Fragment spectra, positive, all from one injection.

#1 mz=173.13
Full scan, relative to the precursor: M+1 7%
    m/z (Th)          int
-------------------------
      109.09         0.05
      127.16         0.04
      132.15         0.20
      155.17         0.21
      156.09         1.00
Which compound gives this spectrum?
Ion formula C8H17N2O2+; adduct and structure open. A better scan would help confirm this. Retention time: 738 s. CE 35.

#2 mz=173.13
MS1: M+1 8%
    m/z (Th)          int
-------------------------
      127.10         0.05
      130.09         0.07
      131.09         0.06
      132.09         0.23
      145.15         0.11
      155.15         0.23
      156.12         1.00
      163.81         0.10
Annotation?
Ion formula probably C8H17N2O2+. A better scan would help confirm this. Retention time: 740 s. CE 35.

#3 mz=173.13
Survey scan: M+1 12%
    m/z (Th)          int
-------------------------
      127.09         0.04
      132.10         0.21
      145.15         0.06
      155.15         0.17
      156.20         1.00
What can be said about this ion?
Ion formula probably C8H17N2O2+. A better scan would help confirm this. Retention time: 742 s. CE 35.

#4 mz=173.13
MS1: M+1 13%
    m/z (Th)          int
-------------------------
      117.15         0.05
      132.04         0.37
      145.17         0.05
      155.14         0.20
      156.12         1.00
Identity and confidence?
Ion formula probably C8H17N2O2+. A better scan would help confirm this. Retention time: 744 s. CE 35.
Ranked candidates for C8H13NO2 [M+NH4]+: 0.10 Bemegride, CCC1(C)CC(=O)NC(=O)C1; 0.90 something else

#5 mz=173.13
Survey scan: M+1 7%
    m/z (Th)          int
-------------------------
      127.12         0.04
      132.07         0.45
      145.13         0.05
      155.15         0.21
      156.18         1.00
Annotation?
Ion formula probably C8H17N2O2+. A better scan would help confirm this. Retention time: 747 s. CE 35.

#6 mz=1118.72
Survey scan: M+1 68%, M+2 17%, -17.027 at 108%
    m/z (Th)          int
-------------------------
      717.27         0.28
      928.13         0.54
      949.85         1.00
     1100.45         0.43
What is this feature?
Ion formula probably C60H96N9O11+. This ion alone may not settle the call. Retention time: 747 s. CE 35.

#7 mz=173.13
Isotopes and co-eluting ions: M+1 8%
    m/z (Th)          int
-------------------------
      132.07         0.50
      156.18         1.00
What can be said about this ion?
Ion formula probably C8H17N2O2+. A better scan would help confirm this. Retention time: 748 s. CE 35.

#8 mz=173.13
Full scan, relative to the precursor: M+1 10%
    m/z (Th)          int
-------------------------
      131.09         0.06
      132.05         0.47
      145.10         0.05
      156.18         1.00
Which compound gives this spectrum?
Ion formula probably C8H17N2O2+. This ion alone may not settle the call. Retention time: 762 s. CE 35.

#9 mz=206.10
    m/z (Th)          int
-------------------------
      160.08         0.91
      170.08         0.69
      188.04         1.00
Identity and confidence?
Ion formula probably C8H16NO5+. A better scan would help confirm this. Retention time: 763 s. CE 35.

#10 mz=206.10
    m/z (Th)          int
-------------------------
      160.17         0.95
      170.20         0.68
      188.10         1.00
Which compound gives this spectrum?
Ion formula probably C8H16NO5+. A better scan would help confirm this. Retention time: 765 s. CE 35.

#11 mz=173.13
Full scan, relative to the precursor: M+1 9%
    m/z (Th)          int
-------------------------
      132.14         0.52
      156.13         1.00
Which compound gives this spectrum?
Ion formula probably C8H17N2O2+. This ion alone may not settle the call. Retention time: 766 s. CE 35.

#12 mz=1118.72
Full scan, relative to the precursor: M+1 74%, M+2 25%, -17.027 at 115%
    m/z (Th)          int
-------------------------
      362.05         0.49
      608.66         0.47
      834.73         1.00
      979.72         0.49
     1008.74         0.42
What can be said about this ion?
Ion formula probably C60H96N9O11+. This ion alone may not settle the call. Retention time: 770 s. CE 35.

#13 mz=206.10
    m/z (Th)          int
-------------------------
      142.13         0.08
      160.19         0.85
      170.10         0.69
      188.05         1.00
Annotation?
Ion formula probably C8H16NO5+. A better scan would help confirm this. Retention time: 775 s. CE 35.

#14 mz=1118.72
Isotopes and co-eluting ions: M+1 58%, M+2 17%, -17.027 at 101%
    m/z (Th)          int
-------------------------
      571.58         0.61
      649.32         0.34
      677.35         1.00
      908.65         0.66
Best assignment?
[M+NH4]+ of C60H92N8O11; a weak lead is Aureobasidin A, CCC(C)C1NC(=O)C2CCCN2C(=O)C(Cc2ccccc2)N(C)C(=O)C(Cc2ccccc2)NC(=O)C(C(C)C)N(C)C(=O)C(C(C)CC)OC(=O)C(C(C)(C)O)N(C)C(=O)C(CC(C)C)NC(=O)C(C(C)C)N(C)C1=O or something close to it. This ion alone may not settle the call. Retention time: 775 s. CE 35.

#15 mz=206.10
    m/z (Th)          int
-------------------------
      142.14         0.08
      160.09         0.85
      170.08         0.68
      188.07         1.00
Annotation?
Ion formula probably C8H16NO5+. A better scan would help confirm this. Retention time: 777 s. CE 35.

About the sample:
Species named by the depositors: Brassica oleracea var. capitata
MS platform: LTQ-FT (Thermo Fisher Scientific)
This injection: cultivar: Kinkei201gou; tissue: leaf; organism: Brassica oleracea var. capitata
Project: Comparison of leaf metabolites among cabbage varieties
